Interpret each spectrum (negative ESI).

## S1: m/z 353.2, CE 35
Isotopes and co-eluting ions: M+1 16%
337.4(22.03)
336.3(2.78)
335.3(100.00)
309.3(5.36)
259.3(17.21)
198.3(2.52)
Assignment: Best ion formula, uncertain: C23H29O3-. The call may need more than this one scan. It comes off at 83.3 min.

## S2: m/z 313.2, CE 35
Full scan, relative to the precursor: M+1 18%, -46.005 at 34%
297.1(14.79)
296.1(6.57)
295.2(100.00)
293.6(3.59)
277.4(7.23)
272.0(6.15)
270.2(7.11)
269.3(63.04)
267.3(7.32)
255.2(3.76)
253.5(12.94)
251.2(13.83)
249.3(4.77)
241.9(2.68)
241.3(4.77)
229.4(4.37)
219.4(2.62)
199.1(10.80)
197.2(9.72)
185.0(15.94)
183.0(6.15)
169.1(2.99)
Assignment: Best ion formula, uncertain: C18H33O4-. The call may need more than this one scan. It comes off at 83.0 min.

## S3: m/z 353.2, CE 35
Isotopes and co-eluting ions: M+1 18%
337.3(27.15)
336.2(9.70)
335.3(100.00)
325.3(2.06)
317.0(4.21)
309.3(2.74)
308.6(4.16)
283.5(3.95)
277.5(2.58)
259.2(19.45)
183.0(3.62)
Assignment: Best ion formula, uncertain: C23H29O3-. The call may need more than this one scan. It comes off at 83.3 min.

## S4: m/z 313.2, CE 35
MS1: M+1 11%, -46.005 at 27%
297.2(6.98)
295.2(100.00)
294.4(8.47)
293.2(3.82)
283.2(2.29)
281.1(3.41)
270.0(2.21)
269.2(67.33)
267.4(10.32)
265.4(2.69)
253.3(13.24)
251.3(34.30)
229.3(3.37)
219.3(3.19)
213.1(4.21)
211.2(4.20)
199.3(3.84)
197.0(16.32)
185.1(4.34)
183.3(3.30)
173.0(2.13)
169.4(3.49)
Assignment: Best ion formula, uncertain: C18H33O4-. The call may need more than this one scan. It comes off at 82.9 min.

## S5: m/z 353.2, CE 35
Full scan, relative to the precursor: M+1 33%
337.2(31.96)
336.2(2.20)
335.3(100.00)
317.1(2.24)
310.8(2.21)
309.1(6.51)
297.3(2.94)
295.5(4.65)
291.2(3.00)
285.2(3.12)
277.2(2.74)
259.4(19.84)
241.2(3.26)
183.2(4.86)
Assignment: Best ion formula, uncertain: C23H29O3-. The call may need more than this one scan. It comes off at 83.7 min.

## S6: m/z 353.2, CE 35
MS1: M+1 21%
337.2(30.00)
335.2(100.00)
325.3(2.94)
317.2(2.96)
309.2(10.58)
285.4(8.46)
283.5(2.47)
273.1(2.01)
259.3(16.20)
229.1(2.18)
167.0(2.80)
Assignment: Best ion formula, uncertain: C23H29O3-. The call may need more than this one scan. It comes off at 82.3 min.

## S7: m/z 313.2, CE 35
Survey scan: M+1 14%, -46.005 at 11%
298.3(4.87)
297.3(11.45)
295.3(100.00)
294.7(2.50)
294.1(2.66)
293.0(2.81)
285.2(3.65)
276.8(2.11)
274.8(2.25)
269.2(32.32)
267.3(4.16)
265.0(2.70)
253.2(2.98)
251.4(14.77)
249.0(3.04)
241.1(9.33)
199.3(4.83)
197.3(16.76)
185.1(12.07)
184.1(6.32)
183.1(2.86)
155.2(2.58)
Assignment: Best ion formula, uncertain: C18H33O4-. The call may need more than this one scan. It comes off at 82.0 min.

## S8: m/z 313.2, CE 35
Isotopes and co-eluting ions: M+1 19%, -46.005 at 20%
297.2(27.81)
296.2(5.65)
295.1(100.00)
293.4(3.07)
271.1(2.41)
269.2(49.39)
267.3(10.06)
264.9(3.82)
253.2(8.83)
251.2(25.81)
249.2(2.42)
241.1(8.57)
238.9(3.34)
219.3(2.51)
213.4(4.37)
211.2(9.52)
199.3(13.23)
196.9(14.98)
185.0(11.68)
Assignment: Best ion formula, uncertain: C18H33O4-. The call may need more than this one scan. It comes off at 82.4 min.

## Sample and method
MS platform: LTQ-FT (Thermo Fisher Scientific)
This injection: blank or medium control
Study: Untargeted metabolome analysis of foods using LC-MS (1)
